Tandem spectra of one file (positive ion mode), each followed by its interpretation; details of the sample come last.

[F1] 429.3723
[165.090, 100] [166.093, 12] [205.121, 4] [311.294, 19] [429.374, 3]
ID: C29H49O2+; most likely C29H48O2 as [M+H]+. No structure assigned. Class: Prenol lipids. Observed at 8.1 min.
Fragment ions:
165.090 = C10H13O2+
205.121 = C13H17O2+
311.294 = C20H39O2+
429.374 = C29H49O2+ precursor
Ranked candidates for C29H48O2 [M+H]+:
Cc1c(C)c2c(c(C)c1O)CCC(C)(C=CCC(C)CCCC(C)CCCC(C)C)O2 (0.19)
Cc1c(C)c2c(c(C)c1O)CCC(C)(CCCC(C)CCCC(C)CCC1CC1C)O2 (0.05)
C=C(C)C(CCC(C)CCCC(C)C)CCC1(C)CCc2c(C)c(O)c(C)c(C)c2O1 (0.04)
CCCCCCCCCCCCCC=CCC1(C)CCc2c(C)c(O)c(C)c(C)c2O1 (0.03)
other (0.69)

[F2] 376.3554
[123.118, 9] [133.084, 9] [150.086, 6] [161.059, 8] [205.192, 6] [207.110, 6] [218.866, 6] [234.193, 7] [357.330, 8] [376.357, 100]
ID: Best ion formula, uncertain: C25H46NO+. A better scan would help confirm this. Observed at 8.4 min.

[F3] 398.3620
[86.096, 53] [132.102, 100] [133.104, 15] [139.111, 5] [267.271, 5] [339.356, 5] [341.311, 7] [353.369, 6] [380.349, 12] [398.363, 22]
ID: C24H48NO3+; most likely C24H47NO3 as [M+H]+. No structure assigned. A better scan would help confirm this. Observed at 8.1 min.
Fragment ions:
86.096 = C5H12N+
132.102 = C6H14NO2+
139.111 = C9H15O+
380.349 = C24H46NO2+ (H2O lost)
398.363 = C24H48NO3+ precursor
Ranked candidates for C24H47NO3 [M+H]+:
4-methyl-2-(octadecanoylamino)pentanoic acid, CCCCCCCCCCCCCCCCCC(=O)NC(CC(C)C)C(=O)O (0.28)
2-(octadecanoylamino)hexanoic acid, CCCCCCCCCCCCCCCCCC(=O)NC(CCCC)C(=O)O (0.16)
other (0.56)

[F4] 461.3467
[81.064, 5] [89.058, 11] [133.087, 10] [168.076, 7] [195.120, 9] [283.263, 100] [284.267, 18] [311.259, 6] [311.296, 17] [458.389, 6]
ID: Best ion formula, uncertain: C25H49O7+. Observed at 8.0 min.

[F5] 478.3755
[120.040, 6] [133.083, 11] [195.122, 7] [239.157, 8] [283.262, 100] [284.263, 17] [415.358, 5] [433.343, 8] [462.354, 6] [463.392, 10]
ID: No annotation. Observed at 8.0 min.

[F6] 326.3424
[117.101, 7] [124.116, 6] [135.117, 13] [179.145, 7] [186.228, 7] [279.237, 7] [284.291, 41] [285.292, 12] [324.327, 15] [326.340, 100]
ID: Composition C21H44NO+; not identified further. A better scan would help confirm this. Observed at 8.5 min.

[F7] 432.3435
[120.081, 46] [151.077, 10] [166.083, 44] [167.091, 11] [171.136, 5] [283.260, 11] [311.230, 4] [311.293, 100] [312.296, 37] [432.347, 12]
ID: Best ion formula, uncertain: C25H47NNaO3+. Another ion of the same compound would help confirm this. Observed at 8.0 min.
Fragment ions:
166.083 = C7H13NNaO2+
283.260 = C18H35O2+
311.293 = C20H39O2+
432.347 = C25H47NNaO3+ precursor

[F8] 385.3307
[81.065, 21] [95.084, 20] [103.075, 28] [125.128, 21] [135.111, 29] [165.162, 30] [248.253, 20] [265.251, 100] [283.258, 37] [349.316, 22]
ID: Best ion formula, uncertain: C23H45O4+. Some main peaks are unassigned, so the spectrum may be mixed. Observed at 8.0 min.

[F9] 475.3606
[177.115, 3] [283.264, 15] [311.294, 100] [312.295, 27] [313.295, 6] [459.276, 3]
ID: Best ion formula, uncertain: C26H51O7+. A better scan would help confirm this. Observed at 8.1 min.
Fragment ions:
311.294 = C20H39O2+

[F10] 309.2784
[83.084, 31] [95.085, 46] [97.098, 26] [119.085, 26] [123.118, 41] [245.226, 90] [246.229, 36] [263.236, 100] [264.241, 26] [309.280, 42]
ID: C20H37O2+; most likely C20H36O2 as [M+H]+. No structure assigned. Class: Fatty Acyls. Observed at 8.4 min.
Fragment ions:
83.084 = C6H11+
95.085 = C7H11+
119.085 = C9H11+
245.226 = C18H29+ (C2H8O2 lost)
263.236 = C18H31O+ (C2H6O lost)
309.280 = C20H37O2+ precursor

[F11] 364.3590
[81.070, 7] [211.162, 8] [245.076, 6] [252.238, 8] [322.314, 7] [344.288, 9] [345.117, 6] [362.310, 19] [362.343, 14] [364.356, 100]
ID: Best ion formula, uncertain: C24H46NO+. A better scan would help confirm this. Observed at 8.4 min.

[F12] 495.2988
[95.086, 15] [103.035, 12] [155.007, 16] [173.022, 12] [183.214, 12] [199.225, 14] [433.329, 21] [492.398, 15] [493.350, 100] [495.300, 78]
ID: Composition C29H45NaO3P+; not identified further. Another ion of the same compound would help confirm this. Observed at 8.4 min.

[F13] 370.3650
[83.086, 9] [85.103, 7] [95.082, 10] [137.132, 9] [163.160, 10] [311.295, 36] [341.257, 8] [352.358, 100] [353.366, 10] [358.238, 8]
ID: Best ion formula, uncertain: C23H48NO2+. A better scan would help confirm this. Observed at 8.3 min.

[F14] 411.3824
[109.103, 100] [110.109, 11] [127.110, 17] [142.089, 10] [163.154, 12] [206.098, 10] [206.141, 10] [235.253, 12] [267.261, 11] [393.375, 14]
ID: Best ion formula, uncertain: C26H51O3+. Observed at 8.4 min.

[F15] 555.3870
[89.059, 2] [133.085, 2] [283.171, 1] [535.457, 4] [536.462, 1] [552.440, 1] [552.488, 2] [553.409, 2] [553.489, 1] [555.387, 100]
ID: By mass alone: 89.059 C4H9O2+. Possible markers: 89.059 (polyethylene glycol unit). Observed at 8.5 min.

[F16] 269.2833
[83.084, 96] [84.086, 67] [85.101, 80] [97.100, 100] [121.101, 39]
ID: A weak lead: FOH 18:1, C18H36O, [M+H]+. Observed at 8.1 min.
Fragment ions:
83.084 = C6H11+
85.101 = C6H13+
97.100 = C7H13+

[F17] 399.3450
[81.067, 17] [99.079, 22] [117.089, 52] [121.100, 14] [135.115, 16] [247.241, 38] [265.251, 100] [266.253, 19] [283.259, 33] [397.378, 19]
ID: Composition C24H47O4+; not identified further. A better scan would help confirm this. Some main peaks are unassigned, so the spectrum may be mixed. Observed at 8.3 min.

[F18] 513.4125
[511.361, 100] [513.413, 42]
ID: Best ion formula, uncertain: C28H58NaO6+. Another ion of the same compound would help confirm this. Some main peaks are unassigned, so the spectrum may be mixed. Observed at 8.5 min.

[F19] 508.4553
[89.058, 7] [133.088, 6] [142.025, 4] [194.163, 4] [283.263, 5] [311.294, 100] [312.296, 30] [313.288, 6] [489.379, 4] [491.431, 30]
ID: Best ion formula, uncertain: C28H62NO6+. Another ion of the same compound would help confirm this. Some main peaks are unassigned, so the spectrum may be mixed. Observed at 8.5 min.

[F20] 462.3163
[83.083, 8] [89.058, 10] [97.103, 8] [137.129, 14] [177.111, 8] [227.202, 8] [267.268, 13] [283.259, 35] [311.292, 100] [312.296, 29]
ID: By mass alone: 89.058 C4H9O2+. Candidate ion formulas, none certain: C22H44N3O7+ (score 0.09, explains 49%). Observed at 8.0 min.

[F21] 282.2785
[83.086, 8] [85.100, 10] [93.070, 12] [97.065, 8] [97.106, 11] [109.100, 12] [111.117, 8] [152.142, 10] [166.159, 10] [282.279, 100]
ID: By mass alone: 152.142 C10H18N+, 111.117 C8H15+, 85.100 C6H13+, 83.086 C6H11+. Observed at 8.0 min.

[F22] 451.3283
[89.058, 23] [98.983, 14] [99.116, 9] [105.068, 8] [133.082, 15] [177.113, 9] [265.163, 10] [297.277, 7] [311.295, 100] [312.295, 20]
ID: By mass alone: 99.116 C7H15+. Observed at 8.0 min.

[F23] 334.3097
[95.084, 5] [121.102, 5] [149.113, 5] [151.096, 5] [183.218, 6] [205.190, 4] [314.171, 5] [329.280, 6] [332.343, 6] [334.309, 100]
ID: Best ion formula, uncertain: C22H40NO+. A better scan would help confirm this. Observed at 8.3 min.

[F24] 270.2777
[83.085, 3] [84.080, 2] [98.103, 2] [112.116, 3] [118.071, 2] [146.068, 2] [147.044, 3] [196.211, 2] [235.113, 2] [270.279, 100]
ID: Composition C17H36NO+; not identified further. A better scan would help confirm this. Observed at 8.1 min.

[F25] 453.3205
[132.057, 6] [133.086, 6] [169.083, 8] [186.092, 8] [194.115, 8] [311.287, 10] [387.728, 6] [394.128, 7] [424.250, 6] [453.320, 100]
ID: Best ion formula, uncertain: C26H45O6+. A better scan would help confirm this. Observed at 8.1 min.

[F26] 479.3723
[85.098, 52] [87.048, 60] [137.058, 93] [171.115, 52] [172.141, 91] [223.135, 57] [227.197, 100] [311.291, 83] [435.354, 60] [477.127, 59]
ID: Best ion formula, uncertain: C29H51O5+. Some main peaks are unassigned, so the spectrum may be mixed. Observed at 8.5 min.

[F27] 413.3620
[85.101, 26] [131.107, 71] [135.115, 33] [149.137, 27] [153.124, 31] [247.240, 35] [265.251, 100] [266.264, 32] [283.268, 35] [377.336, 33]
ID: A weak lead: MG 22:1, C25H48O4, [M+H]+. Some main peaks are unassigned, so the spectrum may be mixed. Observed at 8.5 min.

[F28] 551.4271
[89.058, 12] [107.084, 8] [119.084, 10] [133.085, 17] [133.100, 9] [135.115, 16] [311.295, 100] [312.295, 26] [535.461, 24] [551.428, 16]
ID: Composition C40H55O+; not identified further. A better scan would help confirm this. Some main peaks are unassigned, so the spectrum may be mixed. Observed at 8.5 min.

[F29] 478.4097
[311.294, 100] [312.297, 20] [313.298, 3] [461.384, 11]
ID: Composition C26H56NO6+; not identified further. Some main peaks are unassigned, so the spectrum may be mixed. Observed at 8.2 min.

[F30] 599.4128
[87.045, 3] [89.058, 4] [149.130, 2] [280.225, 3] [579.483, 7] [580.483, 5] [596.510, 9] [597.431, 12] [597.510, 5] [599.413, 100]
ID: Best ion formula, uncertain: C33H59O9+. A better scan would help confirm this. Observed at 8.5 min.

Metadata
Species: Homo sapiens
MS platform: maXis impact HD
This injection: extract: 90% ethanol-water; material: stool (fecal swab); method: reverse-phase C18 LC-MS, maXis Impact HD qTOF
Dataset: American Gut Phase 1 - Metabolomics
